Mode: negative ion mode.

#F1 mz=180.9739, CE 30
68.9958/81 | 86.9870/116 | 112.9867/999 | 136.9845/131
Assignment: Reads as inorganic or metal-containing ion. (p = 0.80). Eluted at 1775 s.

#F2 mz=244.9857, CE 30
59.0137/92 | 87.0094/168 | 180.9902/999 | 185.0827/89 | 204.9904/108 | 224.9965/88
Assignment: Tentative formulas, best first: C8H6O7P- 0.86. If right, neutral C8H7O7P, [M-H]-. If C8H6O7P-: main product ions: 87.0094 C3H3O3-, 59.0137 C2H3O2-. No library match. Eluted at 1799 s.

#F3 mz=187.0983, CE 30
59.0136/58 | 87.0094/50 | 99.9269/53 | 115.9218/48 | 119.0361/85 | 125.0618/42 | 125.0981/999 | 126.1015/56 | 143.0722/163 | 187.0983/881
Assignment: Tentative composition C9H15O4-. This spectrum alone may not be enough to confirm it. (p = 0.63). Eluted at 1768 s.
Fragment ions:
187.0983 C9H15O4- precursor
143.0722 C7H11O3-
125.0981 C8H13O-
125.0618 C7H9O2-
87.0094 C3H3O3-
59.0136 C2H3O2-

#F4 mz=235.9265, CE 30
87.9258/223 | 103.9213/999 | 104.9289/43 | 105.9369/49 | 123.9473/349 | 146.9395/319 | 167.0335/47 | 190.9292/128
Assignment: Reads as inorganic or metal-containing ion. (p = 0.80). Eluted at 1755 s.

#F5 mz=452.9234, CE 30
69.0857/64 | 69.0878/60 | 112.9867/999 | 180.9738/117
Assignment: Reads as inorganic or metal-containing ion. (p = 0.80). Eluted at 1803 s.

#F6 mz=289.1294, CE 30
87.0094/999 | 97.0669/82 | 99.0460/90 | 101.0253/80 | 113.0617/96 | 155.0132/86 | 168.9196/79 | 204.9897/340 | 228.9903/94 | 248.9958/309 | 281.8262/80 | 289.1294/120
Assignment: Tentative composition C13H21O7-. A better scan would help confirm this. (p = 0.70). Eluted at 1805 s.
Fragment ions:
289.1294 C13H21O7- precursor
113.0617 C6H9O2-
101.0253 C4H5O3-
99.0460 C5H7O2-
97.0669 C6H9O-
87.0094 C3H3O3-

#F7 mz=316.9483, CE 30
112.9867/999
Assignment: Likely salt cluster ion: C5HO6F6Na2-. (p = 0.95). Eluted at 1789 s.

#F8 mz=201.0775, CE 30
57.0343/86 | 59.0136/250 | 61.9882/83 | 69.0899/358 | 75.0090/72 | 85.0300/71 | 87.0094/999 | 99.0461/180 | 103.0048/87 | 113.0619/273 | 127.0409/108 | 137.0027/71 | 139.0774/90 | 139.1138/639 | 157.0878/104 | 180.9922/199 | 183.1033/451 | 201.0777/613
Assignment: Tentative composition C9H13O5-. (p = 0.85). Eluted at 1802 s.
Fragment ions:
201.0777 C9H13O5- precursor
157.0878 C8H13O3-
139.0774 C8H11O2-
127.0409 C6H7O3-
113.0619 C6H9O2-
99.0461 C5H7O2-
87.0094 C3H3O3-
85.0300 C4H5O2-
75.0090 C2H3O3-
59.0136 C2H3O2-
57.0343 C3H5O-

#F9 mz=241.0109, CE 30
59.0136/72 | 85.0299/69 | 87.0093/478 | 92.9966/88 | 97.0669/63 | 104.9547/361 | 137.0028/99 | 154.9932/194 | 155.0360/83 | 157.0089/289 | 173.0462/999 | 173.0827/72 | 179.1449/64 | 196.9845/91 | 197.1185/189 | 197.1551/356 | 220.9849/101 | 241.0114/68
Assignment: Tentative composition C6H4F7O2-. This spectrum alone may not be enough to confirm it. Some main peaks are unassigned, so the spectrum may be mixed. The spectrum may be mixed. Eluted at 1775 s.

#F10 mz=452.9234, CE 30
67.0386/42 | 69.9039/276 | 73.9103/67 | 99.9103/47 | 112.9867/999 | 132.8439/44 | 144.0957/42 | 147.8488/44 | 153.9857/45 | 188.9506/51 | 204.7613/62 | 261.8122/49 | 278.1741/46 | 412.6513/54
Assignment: Reads as inorganic or metal-containing ion. (p = 0.65). Eluted at 1765 s.

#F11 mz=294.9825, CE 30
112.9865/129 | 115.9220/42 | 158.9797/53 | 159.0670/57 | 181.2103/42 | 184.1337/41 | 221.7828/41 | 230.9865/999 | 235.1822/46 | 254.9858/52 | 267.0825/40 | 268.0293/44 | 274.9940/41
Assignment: Reads as inorganic or metal-containing ion. (p = 0.80). Eluted at 1776 s.

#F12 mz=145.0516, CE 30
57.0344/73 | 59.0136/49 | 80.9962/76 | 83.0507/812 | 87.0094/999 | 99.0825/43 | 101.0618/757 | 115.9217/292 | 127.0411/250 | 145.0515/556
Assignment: Tentative composition C6H9O4-. (p = 0.90). Eluted at 1768 s.
Fragment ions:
145.0515 C6H9O4- precursor
127.0411 C6H7O3-
101.0618 C5H9O2-
87.0094 C3H3O3-
83.0507 C5H7O-
59.0136 C2H3O2-
57.0344 C3H5O-

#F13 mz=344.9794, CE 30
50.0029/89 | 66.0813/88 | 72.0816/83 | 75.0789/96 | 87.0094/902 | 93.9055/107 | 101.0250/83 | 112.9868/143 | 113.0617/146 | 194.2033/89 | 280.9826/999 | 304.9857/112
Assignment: By mass alone: 101.0250 C4H5O3-, 87.0094 C3H3O3-, 72.0816 C4H10N-. Formula: undetermined. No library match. Eluted at 1748 s.

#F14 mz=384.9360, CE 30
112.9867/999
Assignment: Likely salt cluster ion: C6O6F9Na2-. (p = 0.96). Eluted at 1770 s.

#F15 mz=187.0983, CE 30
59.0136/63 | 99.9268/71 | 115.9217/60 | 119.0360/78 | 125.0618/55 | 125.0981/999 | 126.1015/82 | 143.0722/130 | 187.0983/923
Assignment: Tentative composition C9H15O4-. This spectrum alone may not be enough to confirm it. (p = 0.63). Eluted at 1800 s.
Fragment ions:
187.0983 C9H15O4- precursor
143.0722 C7H11O3-
125.0981 C8H13O-
125.0618 C7H9O2-
119.0360 C4H7O4-
59.0136 C2H3O2-

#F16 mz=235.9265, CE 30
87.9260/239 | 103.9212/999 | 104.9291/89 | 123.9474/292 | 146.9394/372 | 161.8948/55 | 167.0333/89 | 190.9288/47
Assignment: Reads as inorganic or metal-containing ion. (p = 0.80). Eluted at 1789 s.

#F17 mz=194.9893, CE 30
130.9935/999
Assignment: Tentative formulas, best first: C5H8O4PS- 0.16. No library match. Eluted at 1807 s.

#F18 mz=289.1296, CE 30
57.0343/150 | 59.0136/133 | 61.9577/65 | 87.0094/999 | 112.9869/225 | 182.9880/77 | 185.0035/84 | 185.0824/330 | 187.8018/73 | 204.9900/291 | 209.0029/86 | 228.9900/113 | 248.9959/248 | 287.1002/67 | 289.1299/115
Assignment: Tentative composition C13H21O7-. This spectrum alone may not be enough to confirm it. (p = 0.81). Eluted at 1773 s.
Fragment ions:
289.1299 C13H21O7- precursor
185.0824 C9H13O4-
87.0094 C3H3O3-
59.0136 C2H3O2-
57.0343 C3H5O-

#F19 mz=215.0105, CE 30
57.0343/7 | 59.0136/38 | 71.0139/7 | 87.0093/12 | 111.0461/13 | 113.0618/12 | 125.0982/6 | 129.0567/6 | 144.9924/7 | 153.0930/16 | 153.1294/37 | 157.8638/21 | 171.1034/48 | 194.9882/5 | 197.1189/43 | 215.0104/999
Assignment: By mass alone: 87.0093 C3H3O3-, 71.0139 C3H3O2-, 59.0136 C2H3O2-, 57.0343 C3H5O-. Formula: undetermined. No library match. The spectrum may be mixed. Eluted at 1780 s.

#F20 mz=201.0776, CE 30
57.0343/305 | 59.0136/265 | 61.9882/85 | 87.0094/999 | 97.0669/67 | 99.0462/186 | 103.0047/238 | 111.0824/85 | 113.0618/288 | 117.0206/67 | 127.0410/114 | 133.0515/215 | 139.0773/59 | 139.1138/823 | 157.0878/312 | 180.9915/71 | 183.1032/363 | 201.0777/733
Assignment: Tentative composition C9H13O5-. (p = 0.85) The spectrum may be mixed. Eluted at 1770 s.
Fragment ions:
201.0777 C9H13O5- precursor
157.0878 C8H13O3-
139.0773 C8H11O2-
133.0515 C5H9O4-
127.0410 C6H7O3-
113.0618 C6H9O2-
111.0824 C7H11O-
103.0047 C3H3O4-
99.0462 C5H7O2-
97.0669 C6H9O-
87.0094 C3H3O3-
59.0136 C2H3O2-
57.0343 C3H5O-

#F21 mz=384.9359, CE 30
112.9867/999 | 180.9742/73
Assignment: Reads as inorganic or metal-containing ion. (p = 0.65). Eluted at 1802 s.

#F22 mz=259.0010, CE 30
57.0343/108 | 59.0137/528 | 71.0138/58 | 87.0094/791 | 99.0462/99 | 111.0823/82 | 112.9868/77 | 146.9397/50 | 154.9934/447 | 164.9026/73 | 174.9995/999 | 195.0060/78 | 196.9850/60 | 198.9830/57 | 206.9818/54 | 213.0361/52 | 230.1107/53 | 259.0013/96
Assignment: By mass alone: 87.0094 C3H3O3-, 71.0138 C3H3O2-, 59.0137 C2H3O2-, 57.0343 C3H5O-. Formula: undetermined. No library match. The spectrum may be mixed. Eluted at 1765 s.

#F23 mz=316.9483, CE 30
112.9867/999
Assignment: Likely salt cluster ion: C5HO6F6Na2-. (p = 0.95). Eluted at 1755 s.

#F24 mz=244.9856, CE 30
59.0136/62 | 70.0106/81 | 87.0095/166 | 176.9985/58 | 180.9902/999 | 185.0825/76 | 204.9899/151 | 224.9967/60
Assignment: Tentative formulas, best first: C8H6O7P- 0.79. If right, neutral C8H7O7P, [M-H]-. If C8H6O7P-: main product ions: 87.0095 C3H3O3-, 59.0136 C2H3O2-. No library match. Eluted at 1765 s.

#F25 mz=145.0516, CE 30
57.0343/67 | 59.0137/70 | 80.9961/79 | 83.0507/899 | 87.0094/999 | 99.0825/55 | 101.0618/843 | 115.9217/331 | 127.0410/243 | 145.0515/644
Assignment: Tentative composition C6H9O4-. (p = 0.90). Eluted at 1801 s.
Fragment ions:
145.0515 C6H9O4- precursor
127.0410 C6H7O3-
101.0618 C5H9O2-
87.0094 C3H3O3-
83.0507 C5H7O-
59.0137 C2H3O2-
57.0343 C3H5O-

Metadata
Sample origin: Homo sapiens
Mass spectrometer: Thermo Q Exactive Orbitrap
Study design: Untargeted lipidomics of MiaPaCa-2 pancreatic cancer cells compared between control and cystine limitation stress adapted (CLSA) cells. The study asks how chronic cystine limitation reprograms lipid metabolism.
Strain: MiaPaCa-2
Material: pancreatic cancer cells
Extract: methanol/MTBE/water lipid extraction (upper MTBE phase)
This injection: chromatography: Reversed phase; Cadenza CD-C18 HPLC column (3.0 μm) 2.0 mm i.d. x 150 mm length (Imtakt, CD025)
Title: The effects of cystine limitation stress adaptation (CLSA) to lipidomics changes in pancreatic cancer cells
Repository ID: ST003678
